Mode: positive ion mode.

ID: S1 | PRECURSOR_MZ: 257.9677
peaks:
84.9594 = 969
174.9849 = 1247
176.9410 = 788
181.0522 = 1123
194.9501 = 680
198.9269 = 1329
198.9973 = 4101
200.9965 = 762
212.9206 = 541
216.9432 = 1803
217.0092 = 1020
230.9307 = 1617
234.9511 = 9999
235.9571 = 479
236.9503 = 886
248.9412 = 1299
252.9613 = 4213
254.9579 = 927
Likely inorganic or metal-containing ion. tR 0.1 min.

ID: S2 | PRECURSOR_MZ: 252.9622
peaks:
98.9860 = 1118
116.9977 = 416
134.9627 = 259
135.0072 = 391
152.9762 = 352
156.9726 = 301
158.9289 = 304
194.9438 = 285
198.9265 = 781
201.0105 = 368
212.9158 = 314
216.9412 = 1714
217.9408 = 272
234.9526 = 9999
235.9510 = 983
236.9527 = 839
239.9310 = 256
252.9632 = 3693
Likely inorganic or metal-containing ion. tR 0.1 min.

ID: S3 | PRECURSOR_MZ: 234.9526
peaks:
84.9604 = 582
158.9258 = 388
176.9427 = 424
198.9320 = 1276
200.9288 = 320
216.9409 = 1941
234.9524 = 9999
Likely inorganic or metal-containing ion. tR 0.1 min.

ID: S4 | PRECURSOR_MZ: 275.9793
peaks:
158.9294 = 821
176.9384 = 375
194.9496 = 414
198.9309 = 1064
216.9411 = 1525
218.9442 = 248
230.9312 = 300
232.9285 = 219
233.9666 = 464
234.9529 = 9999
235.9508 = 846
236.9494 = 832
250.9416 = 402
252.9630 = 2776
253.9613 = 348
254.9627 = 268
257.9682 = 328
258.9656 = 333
Likely inorganic or metal-containing ion. tR 0.2 min.

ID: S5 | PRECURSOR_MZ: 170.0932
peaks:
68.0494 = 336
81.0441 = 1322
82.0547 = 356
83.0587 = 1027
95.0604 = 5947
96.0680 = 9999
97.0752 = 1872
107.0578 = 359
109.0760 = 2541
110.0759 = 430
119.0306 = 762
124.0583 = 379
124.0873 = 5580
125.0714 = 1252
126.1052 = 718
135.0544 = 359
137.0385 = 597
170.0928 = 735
Likely 3-methylhistidine, Cn1cncc1CC(N)C(=O)O (C7H11N3O2, [M+H]+). Class: Carboxylic acids and derivatives. tR 0.2 min.
Fragment ions: 170.0928 precursor | 125.0714 C6H9N2O+ (CH3NO lost) | 124.0873 C6H10N3+ (CH2O2 lost) | 109.0760 C6H9N2+ (CH3NO2 lost) | 97.0752 C5H9N2+ (*Cc1cncn1C) | 95.0604 C5H7N2+ (*Cc1cncn1C) | 81.0441 C4H5N2+ (*c1cncn1C)
Possible structures for C7H11N3O2 [M+H]+ (probability): 3-methylhistidine, Cn1cncc1CC(N)C(=O)O: 0.74 | 1-Methyl-L-histidine, Cn1cnc(CC(N)C(=O)O)c1: 0.05 | not listed: 0.21

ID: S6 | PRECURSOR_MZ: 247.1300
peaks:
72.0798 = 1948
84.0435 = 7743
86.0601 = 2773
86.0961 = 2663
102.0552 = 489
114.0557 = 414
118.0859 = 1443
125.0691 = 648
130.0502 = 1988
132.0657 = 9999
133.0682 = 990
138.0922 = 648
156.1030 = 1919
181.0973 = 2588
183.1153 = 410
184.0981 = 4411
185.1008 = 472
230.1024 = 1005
Likely formula C10H18N2O5 ([M+H]+, ion C10H19N2O5+). A better scan would help confirm this. tR 0.5 min.
Fragment ions: 230.1024 C10H16NO5+ (NH3 lost) | 181.0973 C9H13N2O2+ (CH6O3 lost) | 156.1030 C8H14NO2+ (C2H5NO3 lost) | 138.0922 C8H12NO+ | 132.0657 C5H10NO3+ | 130.0502 C5H8NO3+ | 118.0859 C5H12NO2+ | 114.0557 C5H8NO2+ | 102.0552 C4H8NO2+ | 86.0961 C5H12N+ | 86.0601 C4H8NO+ | 84.0435 C4H6NO+
Possible structures for C10H18N2O5 [M+H]+ (probability): Asp-Ile, CCC(C)C(NC(=O)C(N)CC(=O)O)C(=O)O: 0.10 | beta-Aspartylleucine, CC(C)CC(NC(=O)CC(N)C(=O)O)C(=O)O: 0.05 | Leu-Asp, CC(C)CC(N)C(=O)NC(CC(=O)O)C(=O)O: 0.04 | beta-Asp-Ile, CCC(C)C(NC(=O)CC(N)C(=O)O)C(=O)O: 0.03 | not listed: 0.78

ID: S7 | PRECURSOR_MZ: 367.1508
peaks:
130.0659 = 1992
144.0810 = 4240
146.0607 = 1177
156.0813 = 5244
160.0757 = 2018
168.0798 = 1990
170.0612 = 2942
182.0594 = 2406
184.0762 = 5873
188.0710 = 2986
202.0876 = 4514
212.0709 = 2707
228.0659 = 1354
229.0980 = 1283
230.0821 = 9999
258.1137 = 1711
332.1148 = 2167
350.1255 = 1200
The ion at 184.0762 would be the monomer if this is a proton-bound dimer. Fragments with one fitting formula: 156.0813 C11H10N+, 144.0810 C10H10N+, 130.0659 C9H8N+. Commonly read as 130.0659 (indole methylene), though other structures fit. No confident formula. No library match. tR 0.5 min.

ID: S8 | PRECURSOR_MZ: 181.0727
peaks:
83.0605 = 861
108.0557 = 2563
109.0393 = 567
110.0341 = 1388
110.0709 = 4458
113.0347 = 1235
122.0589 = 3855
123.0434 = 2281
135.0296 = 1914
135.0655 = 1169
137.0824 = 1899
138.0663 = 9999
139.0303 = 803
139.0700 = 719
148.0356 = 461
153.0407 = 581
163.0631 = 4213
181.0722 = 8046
Likely Theobromine, Cn1cnc2c1c(=O)[nH]c(=O)n2C (C7H8N4O2, [M+H]+). Class: Imidazopyrimidines. tR 0.6 min.
Fragment ions: 181.0722 precursor | 153.0407 C5H5N4O2+ (C2H4 lost) | 138.0663 C6H8N3O+ (HNCO lost) | 137.0824 C6H9N4+ (CO2 lost) | 135.0296 C5H3N4O+ (C2H6O lost) | 122.0589 C5H6N4+• | 113.0347 C4H5N2O2+ (C3H4N2 lost) | 110.0709 C5H8N3+ (C2HNO2 lost) | 110.0341 C4H4N3O+ (C3H5NO lost) | 109.0393 C5H5N2O+ (C2H4N2O lost) | 108.0557 C5H6N3+ (C2H3NO2 lost) | 83.0605 C4H7N2+ (C3H2N2O2 lost)
Possible structures for C7H8N4O2 [M+H]+ (probability): Theobromine, Cn1cnc2c1c(=O)[nH]c(=O)n2C: 0.88 | not listed: 0.12

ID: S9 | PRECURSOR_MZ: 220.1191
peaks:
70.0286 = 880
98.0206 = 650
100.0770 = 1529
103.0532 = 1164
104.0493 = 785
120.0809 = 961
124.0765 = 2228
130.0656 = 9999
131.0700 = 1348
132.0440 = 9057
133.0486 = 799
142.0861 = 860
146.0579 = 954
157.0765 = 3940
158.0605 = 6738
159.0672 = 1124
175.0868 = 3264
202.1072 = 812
Likely pantothenic acid, CC(C)(CO)C(O)C(=O)NCCC(=O)O (C9H17NO5, [M+H]+). tR 0.6 min.
Fragment ions: 202.1072 C9H16NO4+ (H2O lost) | 142.0861 C7H12NO2+ (C2H6O3 lost) | 132.0440 C8H6NO+ (CH12O4 lost) | 130.0656 C9H8N+ (H10O5 lost) | 124.0765 C7H10NO+ (C2H8O4 lost) | 120.0809 C8H10N+ | 104.0493 C7H6N+ | 70.0286 C3H4NO+
Possible structures for C9H17NO5 [M+H]+ (probability): pantothenic acid, CC(C)(CO)C(O)C(=O)NCCC(=O)O: 0.80 | 3-[(2,4-dihydroxy-4-methylpentanoyl)amino]propanoic acid, CC(C)(O)CC(O)C(=O)NCCC(=O)O: 0.03 | not listed: 0.17

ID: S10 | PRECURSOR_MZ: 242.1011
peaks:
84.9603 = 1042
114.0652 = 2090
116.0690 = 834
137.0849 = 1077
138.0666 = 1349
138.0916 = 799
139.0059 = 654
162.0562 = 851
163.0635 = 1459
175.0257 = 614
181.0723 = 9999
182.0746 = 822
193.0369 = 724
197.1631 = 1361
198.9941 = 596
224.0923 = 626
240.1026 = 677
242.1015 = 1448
Composition C9H17NNaO5+; not identified further. Another ion of the same compound would help confirm this. tR 0.6 min.

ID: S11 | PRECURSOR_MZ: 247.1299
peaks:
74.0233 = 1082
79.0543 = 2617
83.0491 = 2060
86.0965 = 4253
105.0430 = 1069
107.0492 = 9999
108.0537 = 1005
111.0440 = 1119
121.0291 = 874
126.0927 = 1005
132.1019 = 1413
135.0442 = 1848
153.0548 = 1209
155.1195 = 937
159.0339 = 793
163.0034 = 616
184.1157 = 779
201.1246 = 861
Likely formula C10H18N2O5 ([M+H]+, ion C10H19N2O5+). tR 0.7 min.
Fragment ions: 153.0548 C8H9O3+ (C2H10N2O2 lost) | 135.0442 C8H7O2+ | 132.1019 C6H14NO2+ | 121.0291 C7H5O2+ | 111.0440 C6H7O2+ | 107.0492 C7H7O+ | 86.0965 C5H12N+ | 83.0491 C5H7O+ | 79.0543 C6H7+ | 74.0233 C2H4NO2+

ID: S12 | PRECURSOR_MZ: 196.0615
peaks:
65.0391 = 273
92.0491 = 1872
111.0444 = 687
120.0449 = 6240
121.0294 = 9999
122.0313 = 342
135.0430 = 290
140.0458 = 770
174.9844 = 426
Likely formula C9H9NO4 ([M+H]+, ion C9H10NO4+). A better scan would help confirm this. tR 0.7 min.
Fragment ions: 121.0294 C7H5O2+ (C2H5NO2 lost) | 120.0449 C7H6NO+ (C2H4O3 lost) | 111.0444 C6H7O2+ (C3H3NO2 lost) | 92.0491 C6H6N+
Possible structures for C9H9NO4 [M+H]+ (probability): 4-Hydroxyhippuric acid, O=C(O)CNC(=O)c1ccc(O)cc1: 0.09 | salamidacetic acid, NC(=O)c1ccccc1OCC(=O)O: 0.08 | m-Hydroxyhippuric acid, O=C(O)CNC(=O)c1cccc(O)c1: 0.05 | not listed: 0.78

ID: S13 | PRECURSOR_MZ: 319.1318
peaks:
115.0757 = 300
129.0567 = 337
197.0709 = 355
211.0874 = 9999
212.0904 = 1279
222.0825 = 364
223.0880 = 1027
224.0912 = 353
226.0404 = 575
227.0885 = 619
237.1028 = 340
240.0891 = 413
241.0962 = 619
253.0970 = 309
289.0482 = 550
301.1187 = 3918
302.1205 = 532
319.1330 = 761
No confident formula. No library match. tR 0.7 min.

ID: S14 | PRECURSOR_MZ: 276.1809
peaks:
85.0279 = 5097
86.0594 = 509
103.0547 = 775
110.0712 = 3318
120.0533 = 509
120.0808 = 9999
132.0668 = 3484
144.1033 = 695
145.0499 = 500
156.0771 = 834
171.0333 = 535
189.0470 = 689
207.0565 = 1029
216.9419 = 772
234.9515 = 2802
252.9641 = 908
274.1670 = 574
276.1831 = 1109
Tentatively the lipid CAR 6:0;O (C13H25NO5, [M+H]+). A better scan would help confirm this. tR 0.8 min.
Fragment ions: 276.1831 precursor | 145.0499 C6H9O4+ | 120.0808 C8H10N+ | 103.0547 C8H7+ | 86.0594 C4H8NO+ | 85.0279 C4H5O2+

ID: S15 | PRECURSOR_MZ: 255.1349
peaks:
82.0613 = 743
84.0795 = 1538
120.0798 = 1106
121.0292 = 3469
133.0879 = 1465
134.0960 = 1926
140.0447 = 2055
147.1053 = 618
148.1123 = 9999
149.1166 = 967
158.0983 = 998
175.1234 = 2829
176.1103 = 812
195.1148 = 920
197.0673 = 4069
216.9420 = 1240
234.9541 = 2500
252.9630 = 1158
Best ion formula, uncertain: C12H19N2O4+. A better scan would help confirm this. tR 0.8 min.
Fragment ions: 175.1234 C11H15N2+ (CH4O4 lost) | 148.1123 C10H14N+ | 134.0960 C9H12N+ | 133.0879 C9H11N+• | 121.0292 C7H5O2+

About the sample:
Organism: Homo sapiens
Acquired on: impact
Sample: clinical group: type 1 diabetes; material: Urine; method: C18 RP-UHPLC, positive mode, Bruker Maxis Impact
Dataset: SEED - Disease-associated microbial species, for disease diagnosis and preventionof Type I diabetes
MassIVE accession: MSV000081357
